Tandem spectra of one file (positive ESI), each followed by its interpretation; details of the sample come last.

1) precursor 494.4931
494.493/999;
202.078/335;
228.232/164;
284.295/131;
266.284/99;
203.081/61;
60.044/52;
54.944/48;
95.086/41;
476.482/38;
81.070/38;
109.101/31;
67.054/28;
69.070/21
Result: Composition C32H64NO2+; not identified further. May be an in-source fragment. Estimated probability 1.00. Observed at 803 s.
Peaks: 60.044 C2H6NO+; 67.054 C5H7+; 69.070 C5H9+; 81.070 C6H9+; 95.086 C7H11+; 109.101 C8H13+; 228.232 C14H30NO+; 266.284 C18H36N+; 284.295 C18H38NO+; 476.482 C32H62NO+ loss of H2O; 494.493 C32H64NO2+ precursor

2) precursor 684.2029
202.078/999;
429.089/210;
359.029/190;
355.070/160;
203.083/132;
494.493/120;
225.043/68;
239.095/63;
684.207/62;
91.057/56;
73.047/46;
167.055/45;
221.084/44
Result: Reads as siloxane background ion. Estimated probability 0.95. Observed at 803 s.

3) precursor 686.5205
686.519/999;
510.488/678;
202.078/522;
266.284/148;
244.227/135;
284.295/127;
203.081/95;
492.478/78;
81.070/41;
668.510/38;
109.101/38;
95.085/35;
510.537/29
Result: [M+H-H2O]+ of C38H73NO10; a weak lead is Alpha-Galactouronosylceramide II, CCCCCCCCCCCCCCCC(O)C(COC1OC(C(=O)O)C(O)C(O)C1O)NC(=O)C(O)CCCCCCCCCCCC or something close to it. Class: Sphingolipids. Estimated probability 0.59. Observed at 804 s.
Structure candidates for C38H73NO10 [M+H-H2O]+, most likely first: 59% Alpha-Galactouronosylceramide II, CCCCCCCCCCCCCCCC(O)C(COC1OC(C(=O)O)C(O)C(O)C1O)NC(=O)C(O)CCCCCCCCCCCC; 41% something else
Peaks: 81.070 C6H9+; 95.085 C7H11+; 109.101 C8H13+; 244.227 C14H30NO2+; 266.284 C18H36N+; 284.295 C18H38NO+; 492.478 C32H62NO2+; 510.488 C32H64NO3+; 668.510 C38H70NO8+ loss of H2O; 686.519 C38H72NO9+ precursor

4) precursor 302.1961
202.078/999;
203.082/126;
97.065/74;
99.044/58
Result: Tentative composition C15H28NO5+. Much of the strong signal is not assigned to this ion. Observed at 805 s.

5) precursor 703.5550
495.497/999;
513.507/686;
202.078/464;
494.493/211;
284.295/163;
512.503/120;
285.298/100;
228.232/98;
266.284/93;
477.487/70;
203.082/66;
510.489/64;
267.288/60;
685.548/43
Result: Composition C39H76NO9+; not identified further. What was isolated is the M+1 isotope of that ion. Observed at 806 s.

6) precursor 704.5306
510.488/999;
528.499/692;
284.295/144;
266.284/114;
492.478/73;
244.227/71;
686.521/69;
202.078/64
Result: [M+H]+ of C38H73NO10; a weak lead is Alpha-Galactouronosylceramide II, CCCCCCCCCCCCCCCC(O)C(COC1OC(C(=O)O)C(O)C(O)C1O)NC(=O)C(O)CCCCCCCCCCCC or something close to it. Class: Sphingolipids. Estimated probability 0.69. Observed at 807 s.
Structure candidates for C38H73NO10 [M+H]+, most likely first: 69% Alpha-Galactouronosylceramide II, CCCCCCCCCCCCCCCC(O)C(COC1OC(C(=O)O)C(O)C(O)C1O)NC(=O)C(O)CCCCCCCCCCCC; 31% something else
Peaks: 244.227 C14H30NO2+; 266.284 C18H36N+; 284.295 C18H38NO+; 492.478 C32H62NO2+; 510.488 C32H64NO3+; 528.499 C32H66NO4+; 686.521 C38H72NO9+ loss of H2O

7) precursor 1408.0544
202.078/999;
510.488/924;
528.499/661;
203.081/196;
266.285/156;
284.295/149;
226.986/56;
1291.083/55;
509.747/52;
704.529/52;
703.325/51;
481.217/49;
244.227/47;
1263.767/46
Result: [2M+H]+ of C38H73NO10; a weak lead is Alpha-Galactouronosylceramide II, CCCCCCCCCCCCCCCC(O)C(COC1OC(C(=O)O)C(O)C(O)C1O)NC(=O)C(O)CCCCCCCCCCCC or something close to it. Class: Sphingolipids. Another ion of the same compound would help confirm this. Estimated probability 0.64. Observed at 809 s.
Peaks: 244.227 C14H30NO2+; 266.285 C18H36N+; 284.295 C18H38NO+; 510.488 C32H64NO3+

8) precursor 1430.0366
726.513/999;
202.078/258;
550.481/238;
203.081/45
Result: Composition C76H146N2NaO20+; not identified further. Another ion of the same compound would help confirm this. Much of the strong signal is not assigned to this ion. Observed at 809 s.

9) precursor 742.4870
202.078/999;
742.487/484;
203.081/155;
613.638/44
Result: [M+K]+ of C38H73NO10; a weak lead is Alpha-Galactouronosylceramide II, CCCCCCCCCCCCCCCC(O)C(COC1OC(C(=O)O)C(O)C(O)C1O)NC(=O)C(O)CCCCCCCCCCCC or something close to it. Class: Sphingolipids. Another ion of the same compound would help confirm this. Estimated probability 0.57. Observed at 809 s.

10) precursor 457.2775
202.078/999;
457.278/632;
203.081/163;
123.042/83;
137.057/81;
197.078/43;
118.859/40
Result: Ranked ion formulas (unconfirmed): C22H42NaO8+, score 0.18. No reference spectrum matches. Observed at 846 s.

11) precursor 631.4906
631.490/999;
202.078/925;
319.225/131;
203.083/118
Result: Ranked ion formulas (unconfirmed): C37H68NaO6+, score 0.13. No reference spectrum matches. Observed at 846 s.

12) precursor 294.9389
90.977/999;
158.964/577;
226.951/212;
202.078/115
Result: Reads as inorganic or metal-containing ion. Estimated probability 0.80. Observed at 851 s.

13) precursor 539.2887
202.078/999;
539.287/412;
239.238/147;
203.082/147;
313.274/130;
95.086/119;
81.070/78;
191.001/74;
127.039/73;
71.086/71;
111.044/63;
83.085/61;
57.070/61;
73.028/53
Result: Small ions: 127.039 C6H7O3+, 111.044 C6H7O2+, 95.086 C7H11+, 83.085 C6H11+, 81.070 C6H9+, 73.028 C3H5O2+, 71.086 C5H11+, 57.070 C4H9+. Formula: undetermined. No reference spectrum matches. Observed at 855 s.

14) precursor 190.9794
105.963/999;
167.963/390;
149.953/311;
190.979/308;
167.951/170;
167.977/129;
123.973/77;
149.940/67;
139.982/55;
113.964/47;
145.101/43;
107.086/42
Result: Reads as inorganic or metal-containing ion. Estimated probability 0.80. Observed at 856 s.

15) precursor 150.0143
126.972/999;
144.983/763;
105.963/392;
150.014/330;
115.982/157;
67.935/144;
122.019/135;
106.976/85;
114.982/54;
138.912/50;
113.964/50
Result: Reads as inorganic or metal-containing ion. Estimated probability 0.80. Observed at 862 s.

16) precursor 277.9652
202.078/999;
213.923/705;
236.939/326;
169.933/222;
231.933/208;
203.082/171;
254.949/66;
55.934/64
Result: Reads as inorganic or metal-containing ion. Estimated probability 0.80. Observed at 866 s.

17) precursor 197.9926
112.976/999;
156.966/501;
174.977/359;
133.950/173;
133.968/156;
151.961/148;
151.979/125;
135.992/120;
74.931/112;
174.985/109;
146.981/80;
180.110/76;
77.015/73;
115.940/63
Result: Reads as inorganic or metal-containing ion. Estimated probability 0.80. Observed at 866 s.

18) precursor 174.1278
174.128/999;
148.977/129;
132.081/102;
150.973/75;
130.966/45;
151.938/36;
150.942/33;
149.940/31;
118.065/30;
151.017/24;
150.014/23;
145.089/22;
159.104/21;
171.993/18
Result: Likely formula C12H15N ([M+H]+, ion C12H16N+). Observed at 868 s.

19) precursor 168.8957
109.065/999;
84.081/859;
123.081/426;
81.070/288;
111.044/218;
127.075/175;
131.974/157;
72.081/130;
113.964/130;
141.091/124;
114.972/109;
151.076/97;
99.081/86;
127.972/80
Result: Formula: undetermined. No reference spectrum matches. Observed at 870 s.

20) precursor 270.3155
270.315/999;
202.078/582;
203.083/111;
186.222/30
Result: Tentative composition C18H40N+. A better scan would help confirm this. Observed at 884 s.

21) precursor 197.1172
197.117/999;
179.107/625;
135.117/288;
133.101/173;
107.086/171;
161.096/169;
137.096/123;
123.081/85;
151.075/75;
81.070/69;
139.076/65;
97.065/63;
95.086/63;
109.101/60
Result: Likely Loliolide, CC1(C)CC(O)CC2(C)OC(=O)C=C12 or a close isomer (C11H16O3, [M+H]+). Class: Benzofurans. Estimated probability 0.79. Observed at 900 s.
Structure candidates for C11H16O3 [M+H]+, most likely first: 41% Loliolide, CC1(C)CC(O)CC2(C)OC(=O)C=C12; 59% something else
Peaks: 81.070 C6H9+; 95.086 C7H11+; 97.065 C6H9O+; 107.086 C8H11+ loss of C3H6O3; 109.101 C8H13+ loss of C3H4O3; 123.081 C8H11O+ loss of C3H6O2; 133.101 C10H13+ loss of CH2O2 + H2O; 135.117 C10H15+ loss of CH2O3; 137.096 C9H13O+ loss of C2H4O2; 139.076 C8H11O2+ loss of C3H6O; 151.075 C9H11O2+ loss of C2H6O; 161.096 C11H13O+ loss of 2 H2O; 179.107 C11H15O2+ loss of H2O; 197.117 C11H17O3+ precursor

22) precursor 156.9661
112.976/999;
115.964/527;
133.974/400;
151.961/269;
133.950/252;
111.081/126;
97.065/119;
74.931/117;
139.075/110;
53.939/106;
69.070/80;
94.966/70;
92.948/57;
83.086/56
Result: Reads as inorganic or metal-containing ion. Estimated probability 0.80. Observed at 923 s.

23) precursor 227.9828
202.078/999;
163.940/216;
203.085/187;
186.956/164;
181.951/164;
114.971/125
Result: Reads as inorganic or metal-containing ion. Estimated probability 0.80. Observed at 953 s.

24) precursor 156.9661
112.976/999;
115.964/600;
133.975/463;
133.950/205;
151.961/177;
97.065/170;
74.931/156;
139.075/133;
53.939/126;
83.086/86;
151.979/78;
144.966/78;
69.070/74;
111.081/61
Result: Reads as inorganic or metal-containing ion. Estimated probability 0.80. Observed at 972 s.

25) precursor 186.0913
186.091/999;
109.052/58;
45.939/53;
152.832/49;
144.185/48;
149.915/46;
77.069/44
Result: Likely formula C12H11NO ([M+H]+, ion C12H12NO+). Observed at 983 s.

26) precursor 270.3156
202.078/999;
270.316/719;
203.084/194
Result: Tentative composition C18H40N+. Much of the strong signal is not assigned to this ion. Observed at 989 s.

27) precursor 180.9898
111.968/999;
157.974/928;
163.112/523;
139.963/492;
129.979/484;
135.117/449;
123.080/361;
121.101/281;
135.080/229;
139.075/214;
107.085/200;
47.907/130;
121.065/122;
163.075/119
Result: Formula: undetermined. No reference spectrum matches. Observed at 991 s.

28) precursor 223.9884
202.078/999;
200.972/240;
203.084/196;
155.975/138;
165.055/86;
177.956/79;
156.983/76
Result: Reads as metal adduct ion. Estimated probability 0.80. Observed at 994 s.

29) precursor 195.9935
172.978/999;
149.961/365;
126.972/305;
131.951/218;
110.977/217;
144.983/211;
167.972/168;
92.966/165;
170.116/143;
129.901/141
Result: Reads as inorganic or metal-containing ion. Estimated probability 0.80. Observed at 1006 s.

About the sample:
Listed for the study as a whole: Synechococcus, environmental samples
Acquired on: Orbitrap Exploris 480
Run details: material: algal extract only; method: Pos mode, MS2, Orbitrap Exploris 480, C18
Study: DOM Interlab Ring Trial LCMS - Lab 26
